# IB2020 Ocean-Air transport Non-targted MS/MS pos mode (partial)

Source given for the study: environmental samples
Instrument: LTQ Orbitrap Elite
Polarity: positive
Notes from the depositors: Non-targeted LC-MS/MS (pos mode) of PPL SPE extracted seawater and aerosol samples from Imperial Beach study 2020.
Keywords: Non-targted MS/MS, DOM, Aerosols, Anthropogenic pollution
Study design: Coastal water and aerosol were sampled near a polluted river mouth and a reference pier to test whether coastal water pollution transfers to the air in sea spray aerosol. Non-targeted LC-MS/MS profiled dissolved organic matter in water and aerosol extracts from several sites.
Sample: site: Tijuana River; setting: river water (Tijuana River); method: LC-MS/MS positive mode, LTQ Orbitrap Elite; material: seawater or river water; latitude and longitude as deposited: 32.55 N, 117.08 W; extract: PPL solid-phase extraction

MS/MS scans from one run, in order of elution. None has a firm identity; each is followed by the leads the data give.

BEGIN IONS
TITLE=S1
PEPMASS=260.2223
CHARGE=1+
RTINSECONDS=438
106.0857 100 C4H12NO2+ from *N(CCO)CCO
88.0752 77 C4H10NO+
199.1688 56 C12H23O2+ loss of C2H7NO
260.2214 29 C14H30NO3+ (precursor)
200.1721 5
242.2110 4 C14H28NO2+ loss of H2O
70.0647 4
107.0889 3
89.0784 3
END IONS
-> [M+H]+ of C14H29NO3, probably N,N-bis(2-hydroxyethyl)decanamide, CCCCCCCCCC(=O)N(CCO)CCO. Likely class: Fatty Acyls.
Possible structures for C14H29NO3 [M+H]+ (probability): N,N-bis(2-hydroxyethyl)decanamide, CCCCCCCCCC(=O)N(CCO)CCO, p=77% | other, p=23%

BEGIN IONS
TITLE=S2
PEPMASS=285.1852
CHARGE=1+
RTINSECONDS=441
270.1233 100
257.1528 34 C17H21O2+ loss of C2H4
121.0639 27 C8H9O+
225.1264 27 C16H17O+ loss of C3H8O
185.0951 25 C13H13O+
END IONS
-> Ion formula probably C19H25O2+.
Possible structures for C19H24O2 [M+H]+ (probability): Androsta-1,4-Dien-3,17-Dione, CC12C=CC(=O)C=C1CCC1C2CCC2(C)C(=O)CCC12, p=14% | Estrone 3-methyl ether, COc1ccc2c(c1)CCC1C2CCC2(C)C(=O)CCC12, p=4% | other, p=82%

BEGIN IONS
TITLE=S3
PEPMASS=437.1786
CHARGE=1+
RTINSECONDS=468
334.2739 100
409.3073 66
111.0551 65
149.0958 61 C10H13O+
195.1225 57 C8H19O5+
135.1158 45 C10H15+
207.0905 45
95.0848 44 C7H11+
133.1001 42 C10H13+
147.1160 40 C11H15+
END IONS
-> Ion formula probably C20H30NaO9+.

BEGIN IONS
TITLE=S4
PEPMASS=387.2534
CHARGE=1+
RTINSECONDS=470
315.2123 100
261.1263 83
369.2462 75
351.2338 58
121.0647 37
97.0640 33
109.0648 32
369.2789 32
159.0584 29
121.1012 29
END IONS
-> The ion is C24H35O4+.

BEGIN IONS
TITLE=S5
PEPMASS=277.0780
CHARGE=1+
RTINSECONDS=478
277.0760 100 C19H14Cl+ (precursor)
165.0694 43 C13H9+
242.1084 13 C19H14+•
241.1006 9 C19H13+ loss of HCl
199.0303 6 C13H8Cl+ loss of C6H6
135.1163 2
149.1319 2
121.1006 1
259.2039 1
259.1698 1
END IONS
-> [M+H-H2O]+ of C19H15ClO; a weak lead is (2-Chlorophenyl)diphenylmethanol, OC(c1ccccc1)(c1ccccc1)c1ccccc1Cl or something close to it. Likely class: Triphenyl compounds.
Possible structures for C19H15ClO [M+H-H2O]+ (probability): (2-Chlorophenyl)diphenylmethanol, OC(c1ccccc1)(c1ccccc1)c1ccccc1Cl, p=49% | (4-chlorophenyl)-diphenylmethanol, OC(c1ccccc1)(c1ccccc1)c1ccc(Cl)cc1, p=3% | other, p=48%

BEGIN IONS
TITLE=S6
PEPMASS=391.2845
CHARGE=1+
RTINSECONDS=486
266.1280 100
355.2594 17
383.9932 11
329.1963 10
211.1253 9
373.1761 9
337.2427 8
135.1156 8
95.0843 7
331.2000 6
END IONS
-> Ion C24H39O4+, likely [M+H]+ of C24H38O4; structure open.

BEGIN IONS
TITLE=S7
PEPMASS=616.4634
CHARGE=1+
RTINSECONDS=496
117.0906 100 C6H13O2+
59.0488 63 C3H7O+
175.1325 32 C9H19O3+
233.1753 8
89.0596 8 C4H9O2+ from *COC(C)CO
133.0856 7 C6H13O3+
115.0753 6 C6H11O2+
246.0280 4
57.0336 4
431.9192 3
END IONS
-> [M+NH4]+ of C30H62O11, probably PPG (10), CC(O)COC(C)COC(C)COC(C)COC(C)COC(C)COC(C)COC(C)COC(C)COC(C)CO. Likely class: Organooxygen compounds.
Possible structures for C30H62O11 [M+NH4]+ (probability): PPG (10), CC(O)COC(C)COC(C)COC(C)COC(C)COC(C)COC(C)COC(C)COC(C)COC(C)CO, p=80% | CC(O)COC(C)COC(C)COC(C)COC(C)COCC(C)OCC(C)OCC(C)OCC(C)OCC(C)O, p=6% | other, p=14%

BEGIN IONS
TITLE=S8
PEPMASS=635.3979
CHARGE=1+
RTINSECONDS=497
635.3948 100 C30H60NaO12+ (precursor)
563.3745 22 C27H56NaO10+ loss of C3H4O2
564.3797 2
345.1891 1
END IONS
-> Ion C30H60NaO12+, likely [M+Na]+ of C30H60O12; structure open. Another ion of the same compound would help confirm this.

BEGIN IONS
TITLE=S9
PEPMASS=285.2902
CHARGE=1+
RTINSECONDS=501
285.2893 100 C17H37N2O+ (precursor)
240.2316 98 C15H30NO+ loss of C2H7N
END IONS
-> Ion C17H37N2O+, likely [M+H]+ of C17H36N2O; structure open. A better scan would help confirm this.
Possible structures for C17H36N2O [M+H]+ (probability): N-[3-(Dimethylamino)propyl]dodecanamide, CCCCCCCCCCCC(=O)NCCCN(C)C, p=36% | N-[2-(dimethylamino)ethyl]tridecanamide, CCCCCCCCCCCCC(=O)NCCN(C)C, p=6% | N-[3-(ethylamino)propyl]dodecanamide, CCCCCCCCCCCC(=O)NCCCNCC, p=5% | other, p=53%

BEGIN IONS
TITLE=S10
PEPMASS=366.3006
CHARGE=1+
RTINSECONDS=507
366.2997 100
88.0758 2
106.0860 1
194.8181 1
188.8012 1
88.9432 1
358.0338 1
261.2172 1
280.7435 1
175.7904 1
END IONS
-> Tentatively the lipid FA 18:3 amide of diethanolamine (C22H39NO3, [M+H]+).

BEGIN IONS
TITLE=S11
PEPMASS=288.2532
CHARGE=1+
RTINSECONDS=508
88.0753 100 C4H10NO+
227.2003 73 C14H27O2+ loss of C2H7NO
288.2533 39 C16H34NO3+ (precursor)
106.0859 26 C4H12NO2+
228.2036 12
89.0785 5
70.0648 4 C4H8N+
END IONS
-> [M+H]+ of C16H33NO3; a weak lead is Lauryl diethanolamide, CCCCCCCCCCCC(=O)N(CCO)CCO or something close to it. Likely class: Fatty Acyls.
Possible structures for C16H33NO3 [M+H]+ (probability): Lauryl diethanolamide, CCCCCCCCCCCC(=O)N(CCO)CCO, p=61% | 2-(2-hydroxyethylamino)ethyl dodecanoate, CCCCCCCCCCCC(=O)OCCNCCO, p=6% | other, p=33%

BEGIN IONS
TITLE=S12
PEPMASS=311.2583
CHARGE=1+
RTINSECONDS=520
311.2574 100 C19H35O3+ (precursor)
121.1007 22 C9H13+
83.0851 22 C6H11+
135.1164 20 C10H15+
97.1006 20 C7H13+
95.0850 19 C7H11+
81.0694 18 C6H9+
69.0695 16 C5H9+
109.1007 11 C8H13+
149.1320 10 C11H17+
END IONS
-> Ion C19H35O3+, likely [M+H-H2O]+ of C19H36O4; structure open.

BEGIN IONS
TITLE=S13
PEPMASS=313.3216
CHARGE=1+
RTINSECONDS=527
268.2632 100 C17H34NO+ loss of C2H7N
313.3210 88 C19H41N2O+ (precursor)
269.2664 23
END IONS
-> [M+H]+ of C19H40N2O; probably N-[3-(dimethylamino)propyl]tetradecanamide, CCCCCCCCCCCCCC(=O)NCCCN(C)C or a near isomer. Likely class: Fatty Acyls.
Possible structures for C19H40N2O [M+H]+ (probability): N-[3-(dimethylamino)propyl]tetradecanamide, CCCCCCCCCCCCCC(=O)NCCCN(C)C, p=81% | other, p=19%

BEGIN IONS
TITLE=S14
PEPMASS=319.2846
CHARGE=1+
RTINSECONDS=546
89.0594 100
301.2192 73
273.2215 59
151.0964 48 C6H15O4+
277.1586 30
149.0967 30
57.0700 30 C4H9+
175.1479 29 C13H19+
135.1165 28 C10H15+
173.1321 27
END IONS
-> [M+H]+ of C18H38O4; a weak lead is Triethylene Glycol Monododecyl Ether, CCCCCCCCCCCCOCCOCCOCCO or something close to it.
Possible structures for C18H38O4 [M+H]+ (probability): Triethylene Glycol Monododecyl Ether, CCCCCCCCCCCCOCCOCCOCCO, p=26% | other, p=74%

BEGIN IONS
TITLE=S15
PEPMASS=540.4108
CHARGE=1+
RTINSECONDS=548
157.1217 100 C9H17O2+
57.0331 52 C3H5O+
115.0748 42 C6H11O2+
99.0799 29 C6H11O+
460.3000 25
59.0489 14 C3H7O+
228.2304 12 C14H30NO+
117.0902 11 C6H13O2+
81.0690 9 C6H9+
258.8737 5
END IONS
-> Ion C27H58NO9+, likely [M+NH4]+ of C27H54O9; structure open. Likely class: Organooxygen compounds.
Possible structures for C27H54O9 [M+NH4]+ (probability): C=CCOCC(C)OCC(C)OCC(C)OCC(C)OCC(C)OCC(C)OCC(C)OCC(C)O (in silico), p=19% | C=CCOC(C)COC(C)COC(C)COC(C)COC(C)COC(C)COC(C)COC(C)CO (in silico), p=3% | other, p=78%
